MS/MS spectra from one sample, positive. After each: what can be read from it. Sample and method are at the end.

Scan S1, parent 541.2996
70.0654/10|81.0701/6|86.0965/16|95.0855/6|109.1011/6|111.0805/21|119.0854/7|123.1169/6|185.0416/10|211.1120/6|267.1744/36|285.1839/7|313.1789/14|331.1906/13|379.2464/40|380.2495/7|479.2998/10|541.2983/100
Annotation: Neutral losses: C6H10O5 to 379.2464. Small ions: 111.0805 C7H11O+, 86.0965 C5H12N+, 70.0654 C4H8N+. Often a marker: 86.0965 (leucine or isoleucine immonium), 70.0654 (proline immonium); isomers are possible. Retention 3.3 min.

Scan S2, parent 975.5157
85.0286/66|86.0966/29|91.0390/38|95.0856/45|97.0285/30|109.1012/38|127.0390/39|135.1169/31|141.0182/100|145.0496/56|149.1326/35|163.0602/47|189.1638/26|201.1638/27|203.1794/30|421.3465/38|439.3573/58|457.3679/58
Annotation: Small ions: 95.0856 C7H11+, 91.0390 C3H7O3+, 85.0286 C4H5O2+. Retention 3.3 min.

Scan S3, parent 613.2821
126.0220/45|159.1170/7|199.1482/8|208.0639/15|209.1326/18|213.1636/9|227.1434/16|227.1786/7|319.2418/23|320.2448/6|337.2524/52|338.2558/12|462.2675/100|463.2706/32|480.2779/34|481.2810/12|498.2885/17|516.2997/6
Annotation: Fragments: 462.2675 C22H40NO9+, 126.0220 C2H8NO3S+. Tentatively 3-Sulfocholyltaurine, CC(CCC(=O)NCCS(=O)(=O)O)C1CCC2C3C(O)CC4CC(OS(=O)(=O)O)CCC4(C)C3CC(O)C12C or a related isomer (C26H45NO10S2, [M+NH4]+). Class: Steroids and steroid derivatives. Retention 3.4 min.
Possible structures for C26H45NO10S2 [M+NH4]+ (probability): 0.28 3-Sulfocholyltaurine, CC(CCC(=O)NCCS(=O)(=O)O)C1CCC2C3C(O)CC4CC(OS(=O)(=O)O)CCC4(C)C3CC(O)C12C; 0.14 CC(CCC(=O)NCCS(=O)(=O)O)C1CCC2C3C(OS(=O)(=O)O)CC4CC(O)CCC4(C)C3CC(O)C12C; 0.03 CC(CCC(=O)NCCS(=O)(=O)O)C1CCC2C3C(O)CC4CC(O)CCC4(C)C3CC(OS(=O)(=O)O)C12C (in silico); 0.55 other

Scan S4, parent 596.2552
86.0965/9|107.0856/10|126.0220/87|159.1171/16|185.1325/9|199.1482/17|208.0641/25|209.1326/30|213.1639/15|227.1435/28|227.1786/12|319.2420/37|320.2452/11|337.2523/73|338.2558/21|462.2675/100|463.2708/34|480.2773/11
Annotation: Assigned ions: 462.2675 C22H40NO9+, 126.0220 C2H8NO3S+. Tentatively 3-Sulfocholyltaurine, CC(CCC(=O)NCCS(=O)(=O)O)C1CCC2C3C(O)CC4CC(OS(=O)(=O)O)CCC4(C)C3CC(O)C12C or a related isomer (C26H45NO10S2, [M+H]+). Class: Steroids and steroid derivatives. Retention 3.4 min.
Possible structures for C26H45NO10S2 [M+H]+ (probability): 0.31 3-Sulfocholyltaurine, CC(CCC(=O)NCCS(=O)(=O)O)C1CCC2C3C(O)CC4CC(OS(=O)(=O)O)CCC4(C)C3CC(O)C12C; 0.12 CC(CCC(=O)NCCS(=O)(=O)O)C1CCC2C3C(OS(=O)(=O)O)CC4CC(O)CCC4(C)C3CC(O)C12C; 0.04 CC(CCC(=O)NCCS(=O)(=O)O)C1CCC2C3C(OS(=O)(=O)O)C(O)C4CC(O)CCC4(C)C3CCC12C; 0.53 other

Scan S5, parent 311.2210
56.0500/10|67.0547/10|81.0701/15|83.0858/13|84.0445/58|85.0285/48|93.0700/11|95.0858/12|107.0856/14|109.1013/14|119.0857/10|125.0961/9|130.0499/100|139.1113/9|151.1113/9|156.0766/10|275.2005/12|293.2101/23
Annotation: Ion C18H31O4+, likely [M+H-H2O]+ of C18H32O5; structure open. This scan alone may not settle the call. Retention 3.5 min.

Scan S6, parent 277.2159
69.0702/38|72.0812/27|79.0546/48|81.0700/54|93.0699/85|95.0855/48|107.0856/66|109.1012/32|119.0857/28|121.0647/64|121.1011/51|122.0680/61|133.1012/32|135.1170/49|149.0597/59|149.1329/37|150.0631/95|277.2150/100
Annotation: Ion formula C18H29O2+; adduct and structure open. Retention 3.5 min.

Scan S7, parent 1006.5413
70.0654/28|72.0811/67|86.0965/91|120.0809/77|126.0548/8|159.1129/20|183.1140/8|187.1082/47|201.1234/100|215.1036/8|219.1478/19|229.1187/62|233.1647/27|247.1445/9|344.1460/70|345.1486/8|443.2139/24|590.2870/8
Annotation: Fragments: 201.1234 C9H17N2O3+, 187.1082 C8H15N2O3+, 120.0809 C8H10N+, 86.0965 C5H12N+, 72.0811 C4H10N+, 70.0654 C4H8N+. Best ion formula, uncertain: C47H76N9O15+. Retention 3.6 min.

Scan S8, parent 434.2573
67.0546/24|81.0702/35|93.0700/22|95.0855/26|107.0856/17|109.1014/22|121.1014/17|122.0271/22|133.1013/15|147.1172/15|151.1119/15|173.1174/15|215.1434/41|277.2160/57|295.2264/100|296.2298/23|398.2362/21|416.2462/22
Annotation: Peaks explained: 295.2264 C18H31O3+, 277.2160 C18H29O2+. Ion C21H40NO6S+, likely [M+H]+ of C21H39NO6S; structure open. Retention 3.7 min.

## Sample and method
Organism: Mus musculus
MS platform: Q Exactive
Study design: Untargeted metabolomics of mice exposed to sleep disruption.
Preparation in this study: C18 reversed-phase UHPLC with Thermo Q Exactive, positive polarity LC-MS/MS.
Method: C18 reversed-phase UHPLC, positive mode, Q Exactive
Strain: C57BL/6N
Treatment: sleep disruption (group not specified)
Dataset: ONR MouseStudy
